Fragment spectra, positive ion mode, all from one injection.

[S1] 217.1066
pk 80.948 11
pk 83.049 15 C5H7O+ (loss of C5H10O4)
pk 89.060 10 C4H9O2+ (loss of C6H8O3)
pk 90.977 3
pk 98.908 3
pk 101.060 6 C5H9O2+ (loss of C5H8O3)
pk 111.044 42 C6H7O2+ (loss of C4H10O3)
pk 111.117 13 C8H15+ (loss of C2H2O5)
pk 129.055 13 C6H9O3+ (loss of C4H8O2)
pk 129.069 5
pk 155.070 67 C8H11O3+ (loss of C2H6O2)
pk 173.081 62 C8H13O4+ (loss of C2H4O)
pk 199.097 11 C10H15O4+ (loss of H2O)
pk 217.106 100 precursor
Call: Tentatively Lactone G (AA-DEG), O=C1CCCCC(=O)OCCOCCO1 (C10H16O5, [M+H]+). Retention time: 4.9 min.
Structure candidates, most likely first: Lactone G (AA-DEG), O=C1CCCCC(=O)OCCOCCO1 as [M+H]+ (0.65); bis(2-hydroxyethyl) hexanedioate, O=C(CCCCC(=O)OCCO)OCCO as [M+H-H2O]+ (0.07); 6-[2-(2-hydroxyethoxy)ethoxy]-6-oxohexanoic acid, O=C(O)CCCCC(=O)OCCOCCO as [M+H-H2O]+ (0.06); not listed (0.22)

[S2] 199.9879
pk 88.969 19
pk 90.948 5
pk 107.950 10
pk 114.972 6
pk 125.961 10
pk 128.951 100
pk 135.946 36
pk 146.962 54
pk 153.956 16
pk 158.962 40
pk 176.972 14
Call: Likely inorganic or metal-containing ion. Retention time: 4.9 min.

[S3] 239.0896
pk 84.960 3
pk 89.060 25 C4H9O2+ (loss of C6H7NaO3)
pk 105.034 38 C7H5O+ (loss of C3H11NaO4)
pk 113.061 3 C6H9O2+ (loss of C4H7NaO3)
pk 119.086 3 C9H11+ (loss of CH5NaO5)
pk 123.081 3 C8H11O+ (loss of C2H5NaO4)
pk 133.086 21 C6H13O3+ (loss of C4H3NaO2)
pk 154.132 3
pk 159.909 3
pk 159.923 3
pk 161.096 3
pk 163.075 39 C10H11O2+ (loss of H5NaO3)
pk 239.089 100 precursor
Call: Tentatively Lactone G (AA-DEG), O=C1CCCCC(=O)OCCOCCO1 (C10H16O5, [M+Na]+). Another ion of the same compound would help confirm this. Retention time: 4.9 min.

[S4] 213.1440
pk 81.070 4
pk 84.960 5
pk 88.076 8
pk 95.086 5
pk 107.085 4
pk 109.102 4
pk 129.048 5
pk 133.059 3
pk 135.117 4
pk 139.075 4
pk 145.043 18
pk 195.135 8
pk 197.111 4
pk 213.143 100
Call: No formula scored well. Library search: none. Retention time: 4.9 min.

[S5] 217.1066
pk 80.948 13
pk 83.049 12 C5H7O+ (loss of C5H10O4)
pk 85.065 3 C5H9O+ (loss of C5H8O4)
pk 89.060 13 C4H9O2+ (loss of C6H8O3)
pk 94.867 3
pk 101.060 12 C5H9O2+ (loss of C5H8O3)
pk 111.044 37 C6H7O2+ (loss of C4H10O3)
pk 111.117 12 C8H15+ (loss of C2H2O5)
pk 129.055 13 C6H9O3+ (loss of C4H8O2)
pk 129.070 5
pk 155.071 66 C8H11O3+ (loss of C2H6O2)
pk 173.081 63 C8H13O4+ (loss of C2H4O)
pk 199.097 4 C10H15O4+ (loss of H2O)
pk 217.106 100 precursor
Call: Tentatively Lactone G (AA-DEG), O=C1CCCCC(=O)OCCOCCO1 (C10H16O5, [M+H]+). Retention time: 5.0 min.
Structure candidates, most likely first: Lactone G (AA-DEG), O=C1CCCCC(=O)OCCOCCO1 as [M+H]+ (0.65); bis(2-hydroxyethyl) hexanedioate, O=C(CCCCC(=O)OCCO)OCCO as [M+H-H2O]+ (0.07); 6-[2-(2-hydroxyethoxy)ethoxy]-6-oxohexanoic acid, O=C(O)CCCCC(=O)OCCOCCO as [M+H-H2O]+ (0.06); not listed (0.22)

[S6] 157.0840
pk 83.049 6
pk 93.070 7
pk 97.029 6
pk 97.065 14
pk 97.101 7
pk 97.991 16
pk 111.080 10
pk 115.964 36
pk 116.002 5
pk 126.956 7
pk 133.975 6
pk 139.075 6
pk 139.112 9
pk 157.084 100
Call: No formula scored well. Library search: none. Retention time: 5.0 min.

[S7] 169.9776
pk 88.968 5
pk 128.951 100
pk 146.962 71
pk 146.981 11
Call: Likely inorganic or metal-containing ion. Retention time: 5.0 min.

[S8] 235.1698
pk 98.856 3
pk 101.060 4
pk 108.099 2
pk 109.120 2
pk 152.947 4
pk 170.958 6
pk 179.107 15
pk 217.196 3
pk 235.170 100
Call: Ion formula probably C15H23O2+. Retention time: 5.0 min.

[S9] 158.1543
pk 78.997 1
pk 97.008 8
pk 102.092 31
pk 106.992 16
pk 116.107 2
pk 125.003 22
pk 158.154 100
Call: Likely formula C9H19NO ([M+H]+, ion C9H20NO+). Retention time: 5.1 min.

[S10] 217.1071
pk 80.948 18
pk 83.049 11 C5H7O+ (loss of C5H10O4)
pk 89.060 7 C4H9O2+ (loss of C6H8O3)
pk 101.060 11 C5H9O2+ (loss of C5H8O3)
pk 111.044 41 C6H7O2+ (loss of C4H10O3)
pk 111.117 14 C8H15+ (loss of C2H2O5)
pk 129.055 12 C6H9O3+ (loss of C4H8O2)
pk 129.070 6
pk 155.071 70 C8H11O3+ (loss of C2H6O2)
pk 173.081 62 C8H13O4+ (loss of C2H4O)
pk 199.097 4 C10H15O4+ (loss of H2O)
pk 217.107 100 precursor
Call: Tentatively Lactone G (AA-DEG), O=C1CCCCC(=O)OCCOCCO1 (C10H16O5, [M+H]+). Retention time: 5.1 min.
Structure candidates, most likely first: Lactone G (AA-DEG), O=C1CCCCC(=O)OCCOCCO1 as [M+H]+ (0.65); bis(2-hydroxyethyl) hexanedioate, O=C(CCCCC(=O)OCCO)OCCO as [M+H-H2O]+ (0.07); 6-[2-(2-hydroxyethoxy)ethoxy]-6-oxohexanoic acid, O=C(O)CCCCC(=O)OCCOCCO as [M+H-H2O]+ (0.06); not listed (0.22)

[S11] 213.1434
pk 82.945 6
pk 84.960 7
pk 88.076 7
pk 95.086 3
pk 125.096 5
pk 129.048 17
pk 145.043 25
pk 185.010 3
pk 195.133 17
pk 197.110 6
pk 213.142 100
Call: Precursor loses H2O to 195.133. No formula scored well. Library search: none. Retention time: 5.1 min.

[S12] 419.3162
pk 83.964 6
pk 85.101 53 C6H13+
pk 90.977 7
pk 95.964 5
pk 104.877 6
pk 149.024 100 C8H5O3+
pk 154.932 5
pk 275.082 6
Call: Tentatively Diisononyl phthalate, CC(C)CCCCCCOC(=O)c1ccccc1C(=O)OCCCCCCC(C)C or a related isomer (C26H42O4, [M+H]+). Class: Benzene and substituted derivatives. Retention time: 5.1 min.
Structure candidates for C26H42O4 [M+H]+, most likely first: Diisononyl phthalate, CC(C)CCCCCCOC(=O)c1ccccc1C(=O)OCCCCCCC(C)C (0.63); Bis(3,5,5-trimethylhexyl) phthalate, CC(CCOC(=O)c1ccccc1C(=O)OCCC(C)CC(C)(C)C)CC(C)(C)C (0.04); not listed (0.33)

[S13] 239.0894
pk 82.868 3
pk 89.060 27 C4H9O2+ (loss of C6H7NaO3)
pk 105.034 26 C7H5O+ (loss of C3H11NaO4)
pk 109.101 3 C8H13+ (loss of C2H3NaO5)
pk 117.947 3
pk 133.086 12 C6H13O3+ (loss of C4H3NaO2)
pk 163.076 29 C10H11O2+ (loss of H5NaO3)
pk 174.990 3
pk 179.072 4
pk 185.005 3
pk 239.089 100 precursor
Call: Likely formula C10H16O5 ([M+Na]+, ion C10H16NaO5+). Another ion of the same compound would help confirm this. Retention time: 5.1 min.

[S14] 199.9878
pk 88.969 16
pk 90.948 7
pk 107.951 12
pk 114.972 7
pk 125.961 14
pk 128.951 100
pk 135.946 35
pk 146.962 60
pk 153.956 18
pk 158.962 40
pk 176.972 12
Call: Likely inorganic or metal-containing ion. Retention time: 5.1 min.

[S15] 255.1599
pk 109.101 6 C8H13+ (loss of C6H10O4)
pk 123.117 5 C9H15+ (loss of C5H8O4)
pk 128.953 5
pk 139.076 6 C8H11O2+ (loss of C6H12O2)
pk 149.133 14 C11H17+ (loss of C3H6O4)
pk 151.148 4 C11H19+ (loss of C3H4O4)
pk 195.138 100 C12H19O2+ (loss of C2H4O2)
pk 213.254 5
pk 255.160 12 precursor
Call: Likely formula C14H22O4 ([M+H]+, ion C14H23O4+). Retention time: 5.2 min.

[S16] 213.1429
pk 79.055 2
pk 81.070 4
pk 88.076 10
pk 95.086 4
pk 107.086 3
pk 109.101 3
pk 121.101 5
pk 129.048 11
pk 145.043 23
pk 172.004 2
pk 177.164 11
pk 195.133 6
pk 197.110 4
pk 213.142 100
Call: Precursor loses H2O to 195.133. No formula scored well. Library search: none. Retention time: 5.2 min.

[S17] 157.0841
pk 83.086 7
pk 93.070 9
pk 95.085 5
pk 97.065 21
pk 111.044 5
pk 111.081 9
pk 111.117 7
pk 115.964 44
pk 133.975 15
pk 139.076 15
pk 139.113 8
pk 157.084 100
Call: No formula scored well. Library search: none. Retention time: 5.2 min.

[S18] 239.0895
pk 85.074 3
pk 89.060 27 C4H9O2+ (loss of C6H7NaO3)
pk 90.977 4
pk 105.034 30 C7H5O+ (loss of C3H11NaO4)
pk 123.080 3 C8H11O+ (loss of C2H5NaO4)
pk 133.086 11 C6H13O3+ (loss of C4H3NaO2)
pk 137.095 3 C7H14NaO+ (loss of C3H2O4)
pk 163.075 35 C10H11O2+ (loss of H5NaO3)
pk 239.089 100 precursor
Call: Likely formula C10H16O5 ([M+Na]+, ion C10H16NaO5+). Another ion of the same compound would help confirm this. Retention time: 5.2 min.

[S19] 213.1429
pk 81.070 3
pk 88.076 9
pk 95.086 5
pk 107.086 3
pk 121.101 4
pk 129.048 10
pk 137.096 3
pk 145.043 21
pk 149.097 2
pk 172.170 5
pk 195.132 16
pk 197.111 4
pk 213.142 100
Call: Precursor loses H2O to 195.132. No formula scored well. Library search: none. Retention time: 5.3 min.

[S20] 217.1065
pk 80.948 27
pk 83.050 3 C5H7O+ (loss of C5H10O4)
pk 89.060 5 C4H9O2+ (loss of C6H8O3)
pk 90.977 5
pk 97.101 3 C7H13+ (loss of C3H4O5)
pk 101.060 6 C5H9O2+ (loss of C5H8O3)
pk 111.044 41 C6H7O2+ (loss of C4H10O3)
pk 111.117 17 C8H15+ (loss of C2H2O5)
pk 129.055 7 C6H9O3+ (loss of C4H8O2)
pk 129.069 4
pk 155.071 61 C8H11O3+ (loss of C2H6O2)
pk 173.081 55 C8H13O4+ (loss of C2H4O)
pk 217.106 100 precursor
Call: Tentatively Lactone G (AA-DEG), O=C1CCCCC(=O)OCCOCCO1 (C10H16O5, [M+H]+). Retention time: 5.3 min.
Structure candidates, most likely first: Lactone G (AA-DEG), O=C1CCCCC(=O)OCCOCCO1 as [M+H]+ (0.65); bis(2-hydroxyethyl) hexanedioate, O=C(CCCCC(=O)OCCO)OCCO as [M+H-H2O]+ (0.07); 6-[2-(2-hydroxyethoxy)ethoxy]-6-oxohexanoic acid, O=C(O)CCCCC(=O)OCCOCCO as [M+H-H2O]+ (0.06); not listed (0.22)

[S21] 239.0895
pk 81.945 4
pk 89.060 48 C4H9O2+ (loss of C6H7NaO3)
pk 105.034 40 C7H5O+ (loss of C3H11NaO4)
pk 109.101 6 C8H13+ (loss of C2H3NaO5)
pk 119.085 5 C9H11+ (loss of CH5NaO5)
pk 123.081 6 C8H11O+ (loss of C2H5NaO4)
pk 133.086 11 C6H13O3+ (loss of C4H3NaO2)
pk 161.135 5
pk 163.076 42 C10H11O2+ (loss of H5NaO3)
pk 239.089 100 precursor
Call: Tentatively Lactone G (AA-DEG), O=C1CCCCC(=O)OCCOCCO1 (C10H16O5, [M+Na]+). Another ion of the same compound would help confirm this. Retention time: 5.3 min.

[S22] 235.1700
pk 101.060 3 C5H9O2+ (loss of C10H14)
pk 179.107 23 C11H15O2+ (loss of C4H8)
pk 217.160 3 C15H21O+ (loss of H2O)
pk 235.170 100 precursor
Call: Likely formula C15H22O2 ([M+H]+, ion C15H23O2+). Retention time: 5.4 min.

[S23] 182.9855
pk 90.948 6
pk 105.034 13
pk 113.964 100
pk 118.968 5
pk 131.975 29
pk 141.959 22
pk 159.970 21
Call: Likely inorganic or metal-containing ion. Retention time: 5.4 min.

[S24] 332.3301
pk 84.976 2
pk 91.054 34 C7H7+
pk 95.085 3 C7H11+
pk 105.034 3
pk 128.954 2
pk 135.117 4 C10H15+ (loss of C13H27N)
pk 149.060 54
pk 190.077 2
pk 191.181 3 C14H23+ (loss of C9H19N)
pk 240.269 22 C16H34N+ (loss of C7H8)
pk 332.332 100 precursor
Call: Ion formula C23H42N+; adduct and structure open. Class: Benzene and substituted derivatives. Retention time: 5.4 min.

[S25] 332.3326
pk 91.054 33 C7H7+
pk 105.034 4
pk 109.102 2 C8H13+
pk 135.117 4 C10H15+ (loss of C13H27N)
pk 149.060 46
pk 240.269 21 C16H34N+ (loss of C7H8)
pk 263.964 2
pk 332.332 100 precursor
Call: Ion formula C23H42N+; adduct and structure open. Class: Benzene and substituted derivatives. Retention time: 5.4 min.

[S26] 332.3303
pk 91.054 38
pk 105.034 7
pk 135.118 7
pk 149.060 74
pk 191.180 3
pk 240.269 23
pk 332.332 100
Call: Ion formula C23H42N+; adduct and structure open. Retention time: 5.5 min.

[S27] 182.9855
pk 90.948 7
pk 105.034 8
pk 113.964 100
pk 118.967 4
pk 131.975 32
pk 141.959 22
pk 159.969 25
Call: Likely inorganic or metal-containing ion. Retention time: 5.6 min.

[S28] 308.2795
pk 83.086 4 C6H11+
pk 85.101 62 C6H13+
pk 89.060 77
pk 99.117 5 C7H15+
pk 107.070 5 C4H11O3+
pk 133.086 27
pk 151.097 100 C6H15O4+ (loss of C10H23N)
pk 291.253 46 C16H35O4+ (loss of NH3)
Call: Tentatively 2-[2-(2-decoxyethoxy)ethoxy]ethanol, CCCCCCCCCCOCCOCCOCCO or a related isomer (C16H34O4, [M+NH4]+). Class: Organooxygen compounds. Retention time: 5.8 min.
Structure candidates for C16H34O4 [M+NH4]+, most likely first: 2-[2-(2-decoxyethoxy)ethoxy]ethanol, CCCCCCCCCCOCCOCCOCCO (0.56); 2-[2-[2-(8-methylnonoxy)ethoxy]ethoxy]ethanol, CC(C)CCCCCCCOCCOCCOCCO (0.11); not listed (0.33)

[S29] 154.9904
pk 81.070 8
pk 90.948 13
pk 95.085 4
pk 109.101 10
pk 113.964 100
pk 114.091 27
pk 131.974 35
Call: Reads as iron adduct ion (FeC4H7N2O+). Retention time: 5.8 min.

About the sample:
Mass spectrometer: Q-Exactive
Study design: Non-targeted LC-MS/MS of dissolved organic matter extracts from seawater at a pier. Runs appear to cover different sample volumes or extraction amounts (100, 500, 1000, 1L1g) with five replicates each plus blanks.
Run type: blank
Method: Q-Exactive LC-MS/MS
Dataset: DOM Scripps Pier - 02162016
Accession: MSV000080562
